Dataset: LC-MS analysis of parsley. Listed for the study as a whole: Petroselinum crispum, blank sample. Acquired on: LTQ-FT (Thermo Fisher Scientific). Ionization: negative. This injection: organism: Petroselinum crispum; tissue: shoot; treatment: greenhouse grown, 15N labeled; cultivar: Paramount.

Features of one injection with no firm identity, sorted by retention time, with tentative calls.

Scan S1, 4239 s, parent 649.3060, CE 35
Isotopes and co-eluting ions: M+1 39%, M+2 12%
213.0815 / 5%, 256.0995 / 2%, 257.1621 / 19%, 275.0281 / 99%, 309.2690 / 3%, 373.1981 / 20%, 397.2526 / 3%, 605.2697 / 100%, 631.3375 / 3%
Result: Ranked ion formulas (unconfirmed): C35H45N4O6S-, score 0.13.

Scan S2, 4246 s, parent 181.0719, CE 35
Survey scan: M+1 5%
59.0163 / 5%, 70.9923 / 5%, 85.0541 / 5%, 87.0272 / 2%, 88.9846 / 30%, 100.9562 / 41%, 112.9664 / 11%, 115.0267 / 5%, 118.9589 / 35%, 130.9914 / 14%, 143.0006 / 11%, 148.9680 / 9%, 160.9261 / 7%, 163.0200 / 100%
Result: Ion formula probably C6H13O6-. Some main peaks are unassigned, so the spectrum may be mixed.

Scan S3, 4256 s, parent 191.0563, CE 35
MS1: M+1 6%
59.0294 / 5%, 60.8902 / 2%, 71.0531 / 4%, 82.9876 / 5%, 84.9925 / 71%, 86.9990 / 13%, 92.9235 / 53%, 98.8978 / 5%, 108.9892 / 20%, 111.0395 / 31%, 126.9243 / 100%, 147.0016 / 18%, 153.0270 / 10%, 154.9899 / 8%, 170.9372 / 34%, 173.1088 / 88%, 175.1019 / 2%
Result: Ion formula probably C7H11O6-. Some main peaks are unassigned, so the spectrum may be mixed.

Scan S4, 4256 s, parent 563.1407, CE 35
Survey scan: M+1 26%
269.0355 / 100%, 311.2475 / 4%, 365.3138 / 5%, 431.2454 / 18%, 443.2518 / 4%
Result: Composition C26H27O14-; not identified further. A better scan would help confirm this. Some main peaks are unassigned, so the spectrum may be mixed.

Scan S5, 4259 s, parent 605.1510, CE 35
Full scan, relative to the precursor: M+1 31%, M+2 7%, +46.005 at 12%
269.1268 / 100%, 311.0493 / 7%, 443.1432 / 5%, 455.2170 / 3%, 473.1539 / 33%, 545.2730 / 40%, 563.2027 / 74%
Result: Ion formula probably C28H29O15-. A better scan would help confirm this. Some main peaks are unassigned, so the spectrum may be mixed.

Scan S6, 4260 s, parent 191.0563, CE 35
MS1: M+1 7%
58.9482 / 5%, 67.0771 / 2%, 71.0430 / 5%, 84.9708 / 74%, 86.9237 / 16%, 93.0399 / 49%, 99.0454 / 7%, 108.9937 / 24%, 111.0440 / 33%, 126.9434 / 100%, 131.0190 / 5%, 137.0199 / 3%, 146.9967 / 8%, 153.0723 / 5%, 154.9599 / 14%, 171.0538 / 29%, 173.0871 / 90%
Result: Ion formula probably C7H11O6-. Some main peaks are unassigned, so the spectrum may be mixed.

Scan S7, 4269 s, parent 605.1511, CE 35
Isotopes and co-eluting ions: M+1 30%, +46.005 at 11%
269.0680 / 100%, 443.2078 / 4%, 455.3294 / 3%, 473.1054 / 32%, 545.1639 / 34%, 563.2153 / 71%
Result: Ion formula probably C28H29O15-.

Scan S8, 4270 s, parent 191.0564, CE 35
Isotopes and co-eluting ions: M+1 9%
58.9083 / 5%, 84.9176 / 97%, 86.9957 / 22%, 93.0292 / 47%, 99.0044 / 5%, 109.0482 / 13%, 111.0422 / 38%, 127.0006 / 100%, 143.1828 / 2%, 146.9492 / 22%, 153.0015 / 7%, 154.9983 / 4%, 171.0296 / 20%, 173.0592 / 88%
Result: Ion formula probably C7H11O6-. A better scan would help confirm this. Some main peaks are unassigned, so the spectrum may be mixed.

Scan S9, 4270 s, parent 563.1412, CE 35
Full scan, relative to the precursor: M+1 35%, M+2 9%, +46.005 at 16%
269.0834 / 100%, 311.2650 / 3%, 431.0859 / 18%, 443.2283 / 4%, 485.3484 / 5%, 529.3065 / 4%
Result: Ion formula probably C26H27O14-. A better scan would help confirm this.

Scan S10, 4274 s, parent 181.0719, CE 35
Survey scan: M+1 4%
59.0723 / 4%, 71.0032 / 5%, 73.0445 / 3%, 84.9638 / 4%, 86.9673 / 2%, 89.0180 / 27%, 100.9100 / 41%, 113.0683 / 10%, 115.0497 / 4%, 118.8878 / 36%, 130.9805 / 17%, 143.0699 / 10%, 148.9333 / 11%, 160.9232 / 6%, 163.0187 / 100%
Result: Ion formula probably C6H13O6-. A better scan would help confirm this. Some main peaks are unassigned, so the spectrum may be mixed.

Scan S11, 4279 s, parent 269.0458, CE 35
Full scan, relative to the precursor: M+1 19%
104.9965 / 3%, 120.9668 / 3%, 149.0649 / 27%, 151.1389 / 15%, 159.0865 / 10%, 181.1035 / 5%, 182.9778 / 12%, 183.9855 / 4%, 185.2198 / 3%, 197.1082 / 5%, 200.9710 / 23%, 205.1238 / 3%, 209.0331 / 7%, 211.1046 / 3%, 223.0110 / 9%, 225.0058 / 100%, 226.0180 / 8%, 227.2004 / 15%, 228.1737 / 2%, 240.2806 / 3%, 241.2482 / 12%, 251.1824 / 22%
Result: Ion formula probably C15H9O5-. Possibly formed in the source. Some main peaks are unassigned, so the spectrum may be mixed.

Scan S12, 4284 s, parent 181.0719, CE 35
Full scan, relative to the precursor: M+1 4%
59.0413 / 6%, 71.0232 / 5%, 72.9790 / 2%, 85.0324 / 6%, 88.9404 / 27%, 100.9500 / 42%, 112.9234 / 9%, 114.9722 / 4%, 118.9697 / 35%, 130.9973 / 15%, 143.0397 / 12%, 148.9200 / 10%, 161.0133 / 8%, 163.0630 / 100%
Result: Ion formula probably C6H13O6-. Some main peaks are unassigned, so the spectrum may be mixed.

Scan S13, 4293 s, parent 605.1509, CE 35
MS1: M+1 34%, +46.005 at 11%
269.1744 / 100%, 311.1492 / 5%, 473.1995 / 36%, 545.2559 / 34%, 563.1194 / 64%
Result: Ion formula probably C28H29O15-. A better scan would help confirm this. Some main peaks are unassigned, so the spectrum may be mixed.

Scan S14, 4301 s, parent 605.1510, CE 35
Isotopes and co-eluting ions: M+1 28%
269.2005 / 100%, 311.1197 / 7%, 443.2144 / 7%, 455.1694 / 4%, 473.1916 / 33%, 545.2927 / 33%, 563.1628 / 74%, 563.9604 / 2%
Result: Ion formula probably C28H29O15-. A better scan would help confirm this. Some main peaks are unassigned, so the spectrum may be mixed.

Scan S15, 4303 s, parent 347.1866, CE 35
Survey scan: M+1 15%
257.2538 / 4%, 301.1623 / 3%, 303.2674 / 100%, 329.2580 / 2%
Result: Composition C20H27O5-; not identified further. A better scan would help confirm this. Some main peaks are unassigned, so the spectrum may be mixed.

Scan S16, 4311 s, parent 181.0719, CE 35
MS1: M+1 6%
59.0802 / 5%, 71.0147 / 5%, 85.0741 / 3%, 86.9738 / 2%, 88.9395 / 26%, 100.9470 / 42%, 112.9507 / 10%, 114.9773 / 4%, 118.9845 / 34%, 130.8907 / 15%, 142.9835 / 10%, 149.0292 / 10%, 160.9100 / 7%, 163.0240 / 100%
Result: Ion formula probably C6H13O6-. A better scan would help confirm this. Some main peaks are unassigned, so the spectrum may be mixed.

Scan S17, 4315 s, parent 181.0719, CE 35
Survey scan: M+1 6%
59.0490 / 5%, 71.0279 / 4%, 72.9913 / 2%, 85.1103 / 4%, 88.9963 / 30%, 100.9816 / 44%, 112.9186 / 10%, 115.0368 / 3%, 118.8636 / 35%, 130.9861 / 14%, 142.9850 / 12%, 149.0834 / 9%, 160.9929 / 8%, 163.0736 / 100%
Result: Ion formula probably C6H13O6-. Some main peaks are unassigned, so the spectrum may be mixed.

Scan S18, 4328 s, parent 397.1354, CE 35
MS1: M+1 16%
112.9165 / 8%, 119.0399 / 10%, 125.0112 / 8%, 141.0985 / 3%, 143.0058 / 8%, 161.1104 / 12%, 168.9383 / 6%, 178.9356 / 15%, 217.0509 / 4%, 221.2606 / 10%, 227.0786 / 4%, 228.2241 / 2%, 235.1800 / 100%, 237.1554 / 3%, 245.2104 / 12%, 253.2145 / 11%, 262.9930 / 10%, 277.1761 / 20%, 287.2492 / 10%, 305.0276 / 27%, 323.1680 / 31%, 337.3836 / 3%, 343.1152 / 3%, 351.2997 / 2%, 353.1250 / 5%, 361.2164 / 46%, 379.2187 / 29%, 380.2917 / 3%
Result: Ion formula probably C15H25O12-. A better scan would help confirm this. Some main peaks are unassigned, so the spectrum may be mixed.

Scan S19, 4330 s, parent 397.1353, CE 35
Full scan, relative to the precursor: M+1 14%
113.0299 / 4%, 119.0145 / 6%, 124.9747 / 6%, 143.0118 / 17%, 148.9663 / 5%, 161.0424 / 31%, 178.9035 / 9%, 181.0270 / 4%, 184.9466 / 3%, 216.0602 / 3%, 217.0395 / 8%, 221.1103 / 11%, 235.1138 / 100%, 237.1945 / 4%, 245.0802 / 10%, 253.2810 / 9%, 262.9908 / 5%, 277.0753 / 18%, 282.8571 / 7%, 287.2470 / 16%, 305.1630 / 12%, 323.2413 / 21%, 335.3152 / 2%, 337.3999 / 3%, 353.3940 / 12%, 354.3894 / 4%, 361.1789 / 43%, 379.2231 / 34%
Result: Ion formula probably C15H25O12-. A better scan would help confirm this. Some main peaks are unassigned, so the spectrum may be mixed.
